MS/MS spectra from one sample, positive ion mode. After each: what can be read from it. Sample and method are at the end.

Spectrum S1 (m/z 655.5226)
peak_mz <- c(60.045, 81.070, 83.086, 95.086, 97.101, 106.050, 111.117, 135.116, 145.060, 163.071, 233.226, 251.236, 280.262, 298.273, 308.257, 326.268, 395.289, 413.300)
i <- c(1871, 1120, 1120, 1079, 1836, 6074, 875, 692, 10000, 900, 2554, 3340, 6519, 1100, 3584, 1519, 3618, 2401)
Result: Likely formula C37H70N2O7 ([M+H]+, ion C37H71N2O7+). Confidence 1.00. RT 26.9 min.
Structure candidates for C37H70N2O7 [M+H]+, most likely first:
  30% CC(C)CCCCCCCCCCCC(=O)OC(CCCCCCCCCCCC(C)C)CC(=O)NCC(=O)NC(CO)C(=O)O
  3% NAGlySer 15:0/17:0, CCCCCCCCCCCCCCC(=O)OC(CCCCCCCC)CCCCCCCC(=O)NCC(=O)NC(CO)C(=O)O
  67% something else
Peak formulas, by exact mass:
  60.045 C2H6NO+
  81.070 C6H9+
  83.086 C6H11+
  95.086 C7H11+
  97.101 C7H13+
  106.050 C3H8NO3+
  111.117 C8H15+
  135.116 C10H15+
  145.060 C5H9N2O3+
  163.071 C5H11N2O4+
  233.226 C17H29+
  251.236 C17H31O+
  280.262 C18H34NO+
  298.273 C18H36NO2+
  308.257 C19H34NO2+
  326.268 C19H36NO3+
  395.289 C22H39N2O4+
  413.300 C22H41N2O5+

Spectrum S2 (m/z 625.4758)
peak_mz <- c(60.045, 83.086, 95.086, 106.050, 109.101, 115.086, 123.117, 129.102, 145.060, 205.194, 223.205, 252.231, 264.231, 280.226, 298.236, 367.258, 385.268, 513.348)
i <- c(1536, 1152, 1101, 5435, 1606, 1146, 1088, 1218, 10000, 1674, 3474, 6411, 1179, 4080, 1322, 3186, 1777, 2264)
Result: [M+H]+ of C35H64N2O7; a weak lead is CCCCCC=CCCCCCCCC(=O)OC(CCCCCCC)CCCCCCC(=O)NCC(=O)NC(CO)C(=O)O or something close to it. Likely class: Carboxylic acids and derivatives. Confidence 0.52. RT 27.0 min.
Structure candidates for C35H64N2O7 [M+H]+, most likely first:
  18% CCCCCC=CCCCCCCCC(=O)OC(CCCCCCC)CCCCCCC(=O)NCC(=O)NC(CO)C(=O)O
  9% CC(C)CCCCCCCC=CCCC(=O)OC(CCCCCCCCCC(C)C)CC(=O)NCC(=O)NC(CO)C(=O)O (in silico)
  73% something else
Peak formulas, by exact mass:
  60.045 C2H6NO+
  83.086 C6H11+
  95.086 C7H11+
  106.050 C3H8NO3+
  109.101 C8H13+
  115.086 C5H11N2O+
  129.102 C6H13N2O+
  145.060 C5H9N2O3+
  205.194 C15H25+
  223.205 C15H27O+
  252.231 C16H30NO+
  264.231 C17H30NO+
  280.226 C17H30NO2+
  298.236 C17H32NO3+
  367.258 C20H35N2O4+
  385.268 C20H37N2O5+

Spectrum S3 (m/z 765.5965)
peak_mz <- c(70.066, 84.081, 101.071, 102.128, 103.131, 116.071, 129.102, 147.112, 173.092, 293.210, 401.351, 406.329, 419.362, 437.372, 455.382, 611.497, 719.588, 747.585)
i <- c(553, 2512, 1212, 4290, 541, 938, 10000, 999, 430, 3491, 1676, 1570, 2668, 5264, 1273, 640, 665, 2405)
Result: Fragments with one fitting formula: 147.112 C6H15N2O2+, 129.102 C6H13N2O+, 116.071 C5H10NO2+, 102.128 C6H16N+, 101.071 C4H9N2O+, 84.081 C5H10N+, 70.066 C4H8N+. Often a marker: 84.081 (lysine or pipecolate immonium); isomers are possible. No formula scored well. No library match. RT 26.8 min.

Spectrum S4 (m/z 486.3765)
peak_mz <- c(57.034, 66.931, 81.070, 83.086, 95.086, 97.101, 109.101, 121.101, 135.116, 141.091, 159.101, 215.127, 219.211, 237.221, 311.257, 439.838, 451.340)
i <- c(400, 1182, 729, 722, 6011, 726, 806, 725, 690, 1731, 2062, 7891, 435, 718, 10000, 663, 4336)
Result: Likely formula C27H48O6 ([M+NH4]+, ion C27H52NO6+). Likely class: Glycerolipids. Confidence 0.96. RT 26.8 min.
Peak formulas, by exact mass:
  57.034 C3H5O+
  81.070 C6H9+
  83.086 C6H11+
  95.086 C7H11+
  97.101 C7H13+
  109.101 C8H13+
  121.101 C9H13+
  135.116 C10H15+
  141.091 C8H13O2+
  159.101 C8H15O3+
  215.127 C11H19O4+
  219.211 C16H27+
  237.221 C16H29O+
  311.257 C19H35O3+
  451.340 C27H47O5+ (loss of H2O + NH3)

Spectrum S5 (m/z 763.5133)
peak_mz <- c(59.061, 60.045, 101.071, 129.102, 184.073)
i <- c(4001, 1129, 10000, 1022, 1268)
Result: Fragments with one fitting formula: 129.102 C6H13N2O+, 101.071 C4H9N2O+, 59.061 C2H7N2+. No formula scored well. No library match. RT 26.9 min.

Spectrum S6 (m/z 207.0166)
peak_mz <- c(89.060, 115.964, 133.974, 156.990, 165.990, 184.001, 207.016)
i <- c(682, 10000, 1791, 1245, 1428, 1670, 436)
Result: Reads as inorganic or metal-containing ion. Confidence 0.80. RT 26.9 min.

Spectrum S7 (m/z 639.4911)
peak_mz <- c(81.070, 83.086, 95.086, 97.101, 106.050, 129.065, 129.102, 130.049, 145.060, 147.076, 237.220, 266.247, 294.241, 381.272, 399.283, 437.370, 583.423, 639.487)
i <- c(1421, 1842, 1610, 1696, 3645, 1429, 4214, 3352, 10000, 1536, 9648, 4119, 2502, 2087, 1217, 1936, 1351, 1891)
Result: Likely formula C36H66N2O7 ([M+H]+, ion C36H67N2O7+). Likely class: Carboxylic acids and derivatives. Confidence 0.94. RT 26.8 min.
Structure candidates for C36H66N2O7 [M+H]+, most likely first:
  25% CC(C)CCCCCCCC=CCCC(=O)OC(CCCCCCCCCCC(C)C)CC(=O)NCC(=O)NC(CO)C(=O)O
  13% CCCCCC=CCCCCCCCC(=O)OC(CCCCCCCC)CCCCCCC(=O)NCC(=O)NC(CO)C(=O)O
  3% CCCCCCC=CCCCCCCCC(=O)OC(CCCCCCC)CCCCCCC(=O)NCC(=O)NC(CO)C(=O)O
  59% something else
Peak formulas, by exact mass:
  81.070 C6H9+
  83.086 C6H11+
  95.086 C7H11+
  97.101 C7H13+
  106.050 C3H8NO3+
  129.065 C5H9N2O2+
  129.102 C6H13N2O+
  130.049 C5H8NO3+
  145.060 C5H9N2O3+
  147.076 C5H11N2O3+
  237.220 C16H29O+
  266.247 C17H32NO+
  639.487 C36H67N2O7+ (precursor)

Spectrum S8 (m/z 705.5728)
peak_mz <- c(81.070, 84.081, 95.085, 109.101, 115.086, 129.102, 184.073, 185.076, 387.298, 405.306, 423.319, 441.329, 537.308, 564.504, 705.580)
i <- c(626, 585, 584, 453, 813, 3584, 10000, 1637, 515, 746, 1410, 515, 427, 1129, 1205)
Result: Fragments with one fitting formula: 129.102 C6H13N2O+, 115.086 C5H11N2O+, 95.085 C7H11+, 84.081 C5H10N+, 81.070 C6H9+. No formula scored well. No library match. RT 27.0 min.

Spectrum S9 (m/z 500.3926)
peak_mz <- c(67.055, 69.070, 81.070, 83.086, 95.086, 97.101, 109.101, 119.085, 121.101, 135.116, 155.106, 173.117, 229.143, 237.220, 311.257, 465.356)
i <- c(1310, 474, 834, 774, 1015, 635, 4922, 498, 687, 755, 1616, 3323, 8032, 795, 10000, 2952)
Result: Likely formula C28H50O6 ([M+NH4]+, ion C28H54NO6+). Likely class: Glycerolipids. Confidence 0.97. RT 27.0 min.
Peak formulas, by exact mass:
  67.055 C5H7+
  69.070 C5H9+
  81.070 C6H9+
  83.086 C6H11+
  95.086 C7H11+
  97.101 C7H13+
  109.101 C8H13+
  119.085 C9H11+
  121.101 C9H13+
  135.116 C10H15+
  155.106 C9H15O2+
  173.117 C9H17O3+
  229.143 C12H21O4+
  237.220 C16H29O+
  311.257 C19H35O3+
  465.356 C28H49O5+ (loss of H2O + NH3)

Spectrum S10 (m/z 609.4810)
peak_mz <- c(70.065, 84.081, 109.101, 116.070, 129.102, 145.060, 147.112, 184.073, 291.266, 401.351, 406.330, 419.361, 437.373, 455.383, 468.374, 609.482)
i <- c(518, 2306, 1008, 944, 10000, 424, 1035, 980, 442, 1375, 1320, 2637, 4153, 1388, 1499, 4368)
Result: Ion formula probably C35H65N2O6+. Confidence 0.77. RT 26.9 min.
Peak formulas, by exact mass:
  70.065 C4H8N+
  84.081 C5H10N+
  109.101 C8H13+
  116.070 C5H10NO2+
  129.102 C6H13N2O+
  145.060 C5H9N2O3+
  147.112 C6H15N2O2+
  401.351 C26H45N2O+
  406.330 C25H44NO3+
  419.361 C26H47N2O2+
  437.373 C26H49N2O3+
  455.383 C26H51N2O4+
  609.482 C35H65N2O6+ (precursor)

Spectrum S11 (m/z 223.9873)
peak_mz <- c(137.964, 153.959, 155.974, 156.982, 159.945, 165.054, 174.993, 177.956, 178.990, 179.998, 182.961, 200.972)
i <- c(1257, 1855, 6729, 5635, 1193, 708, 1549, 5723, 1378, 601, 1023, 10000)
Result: Reads as inorganic or metal-containing ion. Confidence 0.80. RT 26.7 min.

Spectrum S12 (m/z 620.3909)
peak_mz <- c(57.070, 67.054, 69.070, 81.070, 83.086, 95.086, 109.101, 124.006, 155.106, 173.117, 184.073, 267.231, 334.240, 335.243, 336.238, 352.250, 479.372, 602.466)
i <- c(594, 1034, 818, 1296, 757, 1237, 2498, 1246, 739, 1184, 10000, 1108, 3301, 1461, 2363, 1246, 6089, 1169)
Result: Ion formula probably C31H59NO9P+. Confidence 0.69. RT 26.9 min.
Peak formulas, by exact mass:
  57.070 C4H9+
  67.054 C5H7+
  69.070 C5H9+
  81.070 C6H9+
  83.086 C6H11+
  95.086 C7H11+
  109.101 C8H13+
  155.106 C9H15O2+
  173.117 C9H17O3+
  184.073 C5H15NO4P+
  267.231 C17H31O2+
  336.238 C16H34NO6+
  479.372 C29H51O5+

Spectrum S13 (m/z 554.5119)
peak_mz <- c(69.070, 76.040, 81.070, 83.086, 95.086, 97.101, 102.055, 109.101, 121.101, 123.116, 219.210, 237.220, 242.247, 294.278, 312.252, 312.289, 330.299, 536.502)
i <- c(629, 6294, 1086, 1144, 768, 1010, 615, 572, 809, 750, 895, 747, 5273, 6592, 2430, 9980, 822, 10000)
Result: Probably Cer 34:1;O3, C34H67NO4, as [M+H]+. Confidence 0.85. RT 26.9 min.
Peak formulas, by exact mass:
  69.070 C5H9+
  76.040 C2H6NO2+
  81.070 C6H9+
  83.086 C6H11+
  95.086 C7H11+
  97.101 C7H13+
  102.055 C4H8NO2+
  109.101 C8H13+
  121.101 C9H13+
  219.210 C16H27+
  242.247 C15H32NO+
  294.278 C19H36NO+
  312.252 C18H34NO3+
  312.289 C19H38NO2+
  330.299 C19H40NO3+
  536.502 C34H66NO3+ (loss of H2O)

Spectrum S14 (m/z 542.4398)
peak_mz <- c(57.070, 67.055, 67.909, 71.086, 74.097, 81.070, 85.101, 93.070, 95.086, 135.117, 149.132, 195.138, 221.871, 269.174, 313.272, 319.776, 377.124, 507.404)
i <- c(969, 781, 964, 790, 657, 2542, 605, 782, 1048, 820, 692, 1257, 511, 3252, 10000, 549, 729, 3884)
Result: Ion formula C31H60NO6+; adduct and structure open. Likely class: Glycerolipids. Confidence 1.00. RT 26.9 min.
Peak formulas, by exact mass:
  57.070 C4H9+
  67.055 C5H7+
  71.086 C5H11+
  81.070 C6H9+
  85.101 C6H13+
  93.070 C7H9+
  95.086 C7H11+
  135.117 C10H15+
  149.132 C11H17+
  195.138 C12H19O2+
  269.174 C15H25O4+
  507.404 C31H55O5+ (loss of H2O + NH3)

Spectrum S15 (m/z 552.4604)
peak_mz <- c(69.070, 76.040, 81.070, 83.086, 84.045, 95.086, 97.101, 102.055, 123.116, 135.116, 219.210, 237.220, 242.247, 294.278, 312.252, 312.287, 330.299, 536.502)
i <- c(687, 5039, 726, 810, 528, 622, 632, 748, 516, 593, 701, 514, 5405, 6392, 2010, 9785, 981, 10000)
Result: Ion formula probably C33H62NO5+. RT 26.8 min.

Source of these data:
Sample origin: Roseibacterium elongatum
MS platform: Q Exactive Plus
Preparation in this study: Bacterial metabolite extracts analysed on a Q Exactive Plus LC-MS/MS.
Setting: Wadden Sea isolate
Material: bacterial metabolite extract
Title: microbeMASST submission MPI Bremen
